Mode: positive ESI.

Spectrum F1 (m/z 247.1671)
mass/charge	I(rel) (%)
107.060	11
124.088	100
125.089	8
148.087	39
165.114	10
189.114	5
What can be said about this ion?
Ion formula probably C12H19N6+. (p = 0.74). Retention 856 s.
Annotated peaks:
- 189.114: C10H13N4+ loss of C2H6N2
- 165.114: C8H13N4+ loss of C4H6N2
- 148.087: C8H10N3+ loss of C4H9N3
- 124.088: C6H10N3+
- 107.060: C6H7N2+

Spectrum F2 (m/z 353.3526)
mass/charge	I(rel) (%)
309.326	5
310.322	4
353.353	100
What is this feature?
Ion formula probably C22H45N2O+. (p = 0.75). Retention 514 s.
Annotated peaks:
- 353.353: precursor
- 309.326: C20H41N2+ loss of C2H4O

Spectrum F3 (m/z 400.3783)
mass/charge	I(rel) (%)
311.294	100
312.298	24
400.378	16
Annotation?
Tentatively 2-hydroxyethyl-dimethyl-(2-octadecanoyloxyethyl)azanium, CCCCCCCCCCCCCCCCCC(=O)OCC[N+](C)(C)CCO or a related isomer (C24H50NO3, [M]+). (p = 0.59). Retention 545 s.
Annotated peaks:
- 400.378: precursor
- 311.294: C20H39O2+ loss of C4H11NO
Structure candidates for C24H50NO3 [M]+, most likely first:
- 2-hydroxyethyl-dimethyl-(2-octadecanoyloxyethyl)azanium, CCCCCCCCCCCCCCCCCC(=O)OCC[N+](C)(C)CCO: 0.59
- other: 0.41

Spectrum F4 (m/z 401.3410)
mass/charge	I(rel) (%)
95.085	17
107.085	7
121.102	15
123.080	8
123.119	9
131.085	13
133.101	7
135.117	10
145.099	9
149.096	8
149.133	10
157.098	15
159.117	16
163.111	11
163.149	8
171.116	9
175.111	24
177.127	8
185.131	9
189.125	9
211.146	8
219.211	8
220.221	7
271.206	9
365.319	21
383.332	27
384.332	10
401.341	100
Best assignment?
Ion C27H45O2+, likely [M+H]+ of C27H44O2; structure open. Class: Steroids and steroid derivatives. (p = 0.86). Retention 651 s.
Annotated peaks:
- 401.341: precursor
- 383.332: C27H43O+ loss of H2O
- 365.319: C27H41+ loss of 2 H2O
- 271.206: C19H27O+
- 219.211: C16H27+
- 211.146: C16H19+
- 185.131: C14H17+
- 177.127: C12H17O+
- 175.111: C12H15O+
- 171.116: C13H15+
- 163.149: C12H19+
- 163.111: C11H15O+
- 159.117: C12H15+
- 149.133: C11H17+
- 149.096: C10H13O+
- 135.117: C10H15+
- 133.101: C10H13+
- 131.085: C10H11+
- 123.080: C8H11O+
- 121.102: C9H13+
- 107.085: C8H11+
- 95.085: C7H11+
Structure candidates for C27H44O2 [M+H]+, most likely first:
- 7-Oxocholesterol, CC(C)CCCC(C)C1CCC2C3C(=O)C=C4CC(O)CCC4(C)C3CCC12C: 0.30
- CC(C)CCCC(C)C1CCC2C3CCC45OC4C(=O)CCC5(C)C3CCC12C: 0.07
- CC(C)CCCC(C)C1CCC2C3C(C=O)=C4CC(O)CCC4(C)C3CCC12C: 0.06
- other: 0.57

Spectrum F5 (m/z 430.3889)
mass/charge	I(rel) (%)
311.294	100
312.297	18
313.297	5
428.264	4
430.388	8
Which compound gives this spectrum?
Tentatively bis(2-hydroxyethyl)-methyl-(2-octadecanoyloxyethyl)azanium, CCCCCCCCCCCCCCCCCC(=O)OCC[N+](C)(CCO)CCO or a related isomer (C25H52NO4, [M]+). (p = 0.62). Retention 535 s.
Annotated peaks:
- 430.388: precursor
- 311.294: C20H39O2+
Structure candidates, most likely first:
- bis(2-hydroxyethyl)-methyl-(2-octadecanoyloxyethyl)azanium, CCCCCCCCCCCCCCCCCC(=O)OCC[N+](C)(CCO)CCO as [M]+: 0.62
- 2-(2-prop-2-enoxyethoxy)ethyl octadecanoate, C=CCOCCOCCOC(=O)CCCCCCCCCCCCCCCCC as [M+NH4]+: 0.04
- 2-[2-[2-(methylamino)ethoxy]ethoxy]ethyl octadecanoate, CCCCCCCCCCCCCCCCCC(=O)OCCOCCOCCNC as [M+H]+: 0.03
- other: 0.31

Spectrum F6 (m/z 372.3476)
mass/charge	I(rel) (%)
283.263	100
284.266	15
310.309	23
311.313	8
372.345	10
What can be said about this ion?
Ion C22H46NO3+, likely [M+H]+ of C22H45NO3; structure open. (p = 0.82). Retention 498 s.
Annotated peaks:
- 372.345: precursor
- 310.309: C20H40NO+ loss of C2H6O2
- 283.263: C18H35O2+ loss of C4H11NO
Structure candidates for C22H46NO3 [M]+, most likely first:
- 2-hexadecanoyloxyethyl-(2-hydroxyethyl)-dimethylazanium, CCCCCCCCCCCCCCCC(=O)OCC[N+](C)(C)CCO: 0.11
- other: 0.89

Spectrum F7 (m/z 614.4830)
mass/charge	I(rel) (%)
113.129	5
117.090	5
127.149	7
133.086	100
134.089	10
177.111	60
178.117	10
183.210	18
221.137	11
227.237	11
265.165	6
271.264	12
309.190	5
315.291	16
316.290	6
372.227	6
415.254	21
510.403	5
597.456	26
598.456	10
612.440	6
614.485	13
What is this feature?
Tentatively CCCCCCCCCCCCCOCCOCCOCCOCCOCCOCCOCCOCCOCCO or a related isomer (C31H64O10, [M+NH4]+). Class: Organooxygen compounds. (p = 0.51). Retention 544 s.
Annotated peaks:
- 614.485: precursor
- 597.456: C31H65O10+ loss of NH3
- 510.403: C26H56NO8+
- 415.254: C18H39O10+
- 315.291: C19H39O3+
- 309.190: C14H29O7+
- 271.264: C17H35O2+
- 265.165: C12H25O6+
- 227.237: C15H31O+
- 221.137: C10H21O5+
- 183.210: C13H27+
- 133.086: C6H13O3+
- 127.149: C9H19+
- 117.090: C6H13O2+
Structure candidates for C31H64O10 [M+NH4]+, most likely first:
- CCCCCCCCCCCCCOCCOCCOCCOCCOCCOCCOCCOCCOCCO: 0.37
- CC(C)CCCCCCCCCCOCCOCCOCCOCCOCCOCCOCCOCCOCCO: 0.06
- CCCCCCCCCCC(C)COCCOCCOCCOCCOCCOCCOCCOCCOCCO: 0.04
- other: 0.53

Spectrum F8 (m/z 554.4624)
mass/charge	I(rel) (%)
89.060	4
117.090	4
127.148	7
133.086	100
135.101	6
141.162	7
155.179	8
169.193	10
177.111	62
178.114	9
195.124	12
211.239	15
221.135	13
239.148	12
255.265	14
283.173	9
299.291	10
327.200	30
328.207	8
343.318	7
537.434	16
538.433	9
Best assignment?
Tentatively CCCCCCCCCCCCCCCOCCOCCOCCOCCOCCOCCOCCO or a related isomer (C29H60O8, [M+NH4]+). Class: Organooxygen compounds. (p = 0.55). Retention 603 s.
Annotated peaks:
- 538.433: C28H60NO8+ loss of CH4
- 537.434: C29H61O8+ loss of NH3
- 327.200: C14H31O8+
- 299.291: C19H39O2+
- 283.173: C12H27O7+
- 255.265: C17H35O+
- 239.148: C10H23O6+
- 195.124: C8H19O5+
- 169.193: C12H25+
- 155.179: C11H23+
- 135.101: C6H15O3+
- 127.148: C9H19+
- 117.090: C6H13O2+
Structure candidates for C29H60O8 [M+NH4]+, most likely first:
- CCCCCCCCCCCCCCCOCCOCCOCCOCCOCCOCCOCCO: 0.55
- other: 0.45

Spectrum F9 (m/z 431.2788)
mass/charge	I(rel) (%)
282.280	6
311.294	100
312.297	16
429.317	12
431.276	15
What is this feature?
Ion formula C26H39O5+; adduct and structure open. This scan alone may not settle the call. Retention 536 s.

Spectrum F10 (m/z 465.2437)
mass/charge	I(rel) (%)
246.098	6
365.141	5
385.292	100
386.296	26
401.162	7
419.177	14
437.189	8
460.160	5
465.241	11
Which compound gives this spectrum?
Tentatively CCCCCCCCCCCCOCCOCCOCCOCCOS(=O)(=O)O or a related isomer (C20H42O8S, [M+Na]+). (p = 0.66). Retention 473 s.
Annotated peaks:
- 385.292: C20H42NaO5+ loss of SO3
Structure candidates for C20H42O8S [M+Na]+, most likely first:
- CCCCCCCCCCCCOCCOCCOCCOCCOS(=O)(=O)O: 0.66
- other: 0.34

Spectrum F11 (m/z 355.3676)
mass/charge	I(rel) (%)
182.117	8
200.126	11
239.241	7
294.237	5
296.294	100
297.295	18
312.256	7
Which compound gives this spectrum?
Ion C22H47N2O+, likely [M]+ of C22H47N2O; structure open. (p = 0.82). Retention 470 s.
Annotated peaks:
- 296.294: C19H38NO+ loss of C3H9N
Structure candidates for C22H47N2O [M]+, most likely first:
- 3-(hexadecanoylamino)propyl-trimethylazanium, CCCCCCCCCCCCCCCC(=O)NCCC[N+](C)(C)C: 0.50
- other: 0.50

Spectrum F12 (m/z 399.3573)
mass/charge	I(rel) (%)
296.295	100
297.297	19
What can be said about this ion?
[M+H]+ of C23H46N2O3; probably pendecamaine, CCCCCCCCCCCCCCCC(=O)NCCC[N+](C)(C)CC(=O)[O-] or a near isomer. (p = 0.80). Retention 466 s.
Annotated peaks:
- 296.295: C19H38NO+
Structure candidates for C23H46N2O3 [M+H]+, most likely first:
- pendecamaine, CCCCCCCCCCCCCCCC(=O)NCCC[N+](C)(C)CC(=O)[O-]: 0.80
- other: 0.20

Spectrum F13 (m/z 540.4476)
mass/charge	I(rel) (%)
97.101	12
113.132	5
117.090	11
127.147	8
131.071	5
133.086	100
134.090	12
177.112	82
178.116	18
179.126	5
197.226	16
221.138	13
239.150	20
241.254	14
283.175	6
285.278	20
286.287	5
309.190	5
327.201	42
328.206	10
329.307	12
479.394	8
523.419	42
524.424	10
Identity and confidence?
Ion C28H62NO8+, likely [M+NH4]+ of C28H58O8; structure open. Class: Organooxygen compounds. This scan alone may not settle the call. (p = 0.85). Retention 576 s.
Annotated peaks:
- 523.419: C28H59O8+ loss of NH3
- 479.394: C26H55O7+ loss of C2H7NO
- 327.201: C14H31O8+
- 285.278: C18H37O2+
- 283.175: C12H27O7+
- 241.254: C16H33O+
- 239.150: C10H23O6+
- 197.226: C14H29+
- 179.126: C8H19O4+
- 131.071: C6H11O3+
- 127.147: C9H19+
- 117.090: C6H13O2+
- 113.132: C8H17+
- 97.101: C7H13+
Structure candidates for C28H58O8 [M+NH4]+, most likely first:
- CCCCCCCCCCCCCCOCCOCCOCCOCCOCCOCCOCCO: 0.36
- other: 0.64

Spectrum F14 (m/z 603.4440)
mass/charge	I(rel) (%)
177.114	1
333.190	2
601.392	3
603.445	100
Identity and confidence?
Ion C31H64NaO9+, likely [M+Na]+ of C31H64O9; structure open. This scan alone may not settle the call. (p = 0.73). Retention 599 s.
Annotated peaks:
- 603.445: precursor
- 333.190: C14H30NaO7+
Structure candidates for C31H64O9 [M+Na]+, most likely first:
- CCCCCCCCCCCCCCCOCCOCCOCCOCCOCCOCCOCCOCCO: 0.20
- CCCCCCCCCCCCCOCCOCCOCCOCCOCCOCCOCCOCCOCC: 0.12
- CCCCCCCCCCCCOCC(C)OCC(C)OCC(C)OCCOCCOCCOCCOCCO: 0.03
- other: 0.65

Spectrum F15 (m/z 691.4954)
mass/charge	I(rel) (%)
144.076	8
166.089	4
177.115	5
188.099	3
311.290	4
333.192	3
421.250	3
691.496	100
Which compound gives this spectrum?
Ion formula probably C35H72NaO11+. This scan alone may not settle the call. Retention 593 s.

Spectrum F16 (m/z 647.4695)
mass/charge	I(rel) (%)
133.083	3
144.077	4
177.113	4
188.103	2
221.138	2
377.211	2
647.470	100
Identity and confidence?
Ion C33H68NaO10+, likely [M+Na]+ of C33H68O10; structure open. (p = 0.75). Retention 596 s.
Annotated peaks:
- 647.470: precursor
- 377.211: C16H34NaO8+
- 221.138: C10H21O5+
Structure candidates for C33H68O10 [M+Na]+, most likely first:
- CCCCCCCCCCCCCCCOCCOCCOCCOCCOCCOCCOCCOCCOCCO: 0.39
- CCCCCCCCCCCCCOCCOCCOCCOCCOCCOCCOCCOCCOCCOCC: 0.12
- CCCCCCCCCCCCOCC(C)OCC(C)OCC(C)OCCOCCOCCOCCOCCOCCO: 0.05
- other: 0.44

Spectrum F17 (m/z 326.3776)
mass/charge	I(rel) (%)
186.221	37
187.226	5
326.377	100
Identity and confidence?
Tentatively Didecyl-dimethylammonium, CCCCCCCCCC[N+](C)(C)CCCCCCCCCC or a related isomer (C22H48N, [M]+). Class: Organonitrogen compounds. This scan alone may not settle the call. (p = 0.63). Retention 528 s.
Annotated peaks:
- 326.377: precursor
- 186.221: C12H28N+
Structure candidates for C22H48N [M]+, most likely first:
- Didecyl-dimethylammonium, CCCCCCCCCC[N+](C)(C)CCCCCCCCCC: 0.63
- dimethyl-bis(8-methylnonyl)azanium, CC(C)CCCCCCC[N+](C)(C)CCCCCCCC(C)C: 0.03
- other: 0.34

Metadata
Source given for the study: Homo sapiens
Acquired on: maXis
Health: no asthma
Material: child mattress dust
Project: Mattress Dust
Keywords: asthma
